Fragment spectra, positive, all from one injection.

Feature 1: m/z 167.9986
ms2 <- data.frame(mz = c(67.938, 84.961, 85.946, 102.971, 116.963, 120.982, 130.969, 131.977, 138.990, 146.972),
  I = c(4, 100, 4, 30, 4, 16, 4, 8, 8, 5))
Likely inorganic or metal-containing ion. (p = 0.80). RT 12.4 min.

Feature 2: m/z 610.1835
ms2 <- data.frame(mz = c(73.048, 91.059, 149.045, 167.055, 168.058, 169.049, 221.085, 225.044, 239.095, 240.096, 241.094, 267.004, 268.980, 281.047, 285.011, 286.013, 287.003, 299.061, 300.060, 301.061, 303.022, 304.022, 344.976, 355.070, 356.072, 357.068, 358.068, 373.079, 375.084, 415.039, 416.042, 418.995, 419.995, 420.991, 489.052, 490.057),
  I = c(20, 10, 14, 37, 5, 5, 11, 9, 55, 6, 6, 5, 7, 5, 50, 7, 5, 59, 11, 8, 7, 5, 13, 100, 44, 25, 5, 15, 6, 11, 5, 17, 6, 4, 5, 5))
Likely siloxane background ion. (p = 0.95). RT 11.2 min.

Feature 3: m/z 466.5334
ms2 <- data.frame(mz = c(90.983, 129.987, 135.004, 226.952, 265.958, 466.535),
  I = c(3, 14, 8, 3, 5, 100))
Tentative composition C32H68N+. This scan alone may not settle the call. RT 12.0 min.

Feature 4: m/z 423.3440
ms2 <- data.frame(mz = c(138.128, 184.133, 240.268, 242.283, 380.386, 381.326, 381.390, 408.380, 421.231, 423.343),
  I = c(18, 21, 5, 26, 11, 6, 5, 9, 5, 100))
By mass alone: 138.128 C9H16N+. RT 8.7 min.

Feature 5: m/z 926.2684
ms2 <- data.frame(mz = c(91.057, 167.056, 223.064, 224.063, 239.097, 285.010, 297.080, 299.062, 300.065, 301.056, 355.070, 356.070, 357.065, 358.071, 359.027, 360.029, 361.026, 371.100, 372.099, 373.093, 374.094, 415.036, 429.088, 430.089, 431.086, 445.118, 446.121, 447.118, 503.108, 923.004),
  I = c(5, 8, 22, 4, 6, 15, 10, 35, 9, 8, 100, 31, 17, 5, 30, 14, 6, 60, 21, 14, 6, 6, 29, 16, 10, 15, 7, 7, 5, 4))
Likely siloxane background ion. (p = 0.95). RT 11.0 min.

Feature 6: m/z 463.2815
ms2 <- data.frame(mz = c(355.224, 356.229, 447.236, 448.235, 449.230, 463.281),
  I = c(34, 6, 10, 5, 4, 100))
Ion C28H40NaO4+, likely [M+Na]+ of C28H40O4; structure open. This scan alone may not settle the call. (p = 0.70). RT 8.6 min.
Ranked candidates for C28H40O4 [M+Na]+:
  Jiangxienone, CC(C)C(C)C=CC(C)C1CCC2C(=CC(=O)OC3(C)CCC=CC3=O)C(=O)CCC21C, p=0.30
  none of these, p=0.70

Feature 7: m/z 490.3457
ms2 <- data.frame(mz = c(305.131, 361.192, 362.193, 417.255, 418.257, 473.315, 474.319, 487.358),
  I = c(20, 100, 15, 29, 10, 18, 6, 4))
Tentative composition C29H49NO3P+. Another ion of the same compound would help confirm this. (p = 0.87). RT 9.4 min.

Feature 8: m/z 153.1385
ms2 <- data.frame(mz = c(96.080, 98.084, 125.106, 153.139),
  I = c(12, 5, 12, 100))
Mass differences fit C2H4 to 125.106. Tentative composition C9H17N2+. This scan alone may not settle the call. RT 11.3 min.

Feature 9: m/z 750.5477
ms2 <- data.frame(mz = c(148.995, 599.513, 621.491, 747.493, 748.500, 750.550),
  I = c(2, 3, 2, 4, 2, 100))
Ion formula C41H77NNaO9+; adduct and structure open. Likely class: Sphingolipids. Another ion of the same compound would help confirm this. (p = 0.98). RT 9.8 min.

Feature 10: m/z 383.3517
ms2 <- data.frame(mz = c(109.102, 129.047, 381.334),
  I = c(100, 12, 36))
Ion C24H47O3+, likely [M+H]+ of C24H46O3; structure open. (p = 0.80). RT 8.8 min.

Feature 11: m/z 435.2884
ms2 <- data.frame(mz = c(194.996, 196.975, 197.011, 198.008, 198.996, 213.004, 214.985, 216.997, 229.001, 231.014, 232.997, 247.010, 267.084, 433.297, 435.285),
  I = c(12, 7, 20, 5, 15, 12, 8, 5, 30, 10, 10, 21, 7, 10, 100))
Tentative composition C27H40NaO3+. Another ion of the same compound would help confirm this. Some main peaks are unassigned, so the spectrum may be mixed. RT 8.4 min.

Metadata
Source given for the study: food metagenome
Instrument: maXis
Preparation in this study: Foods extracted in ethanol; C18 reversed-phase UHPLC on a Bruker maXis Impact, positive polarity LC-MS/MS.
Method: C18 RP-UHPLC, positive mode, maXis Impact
Material: food
Dose: 10x dilution
Extract: ethanol
Data set: FOOD Project - Plate 1
Keywords: Global FoodOmics, plate_1, simple and complex
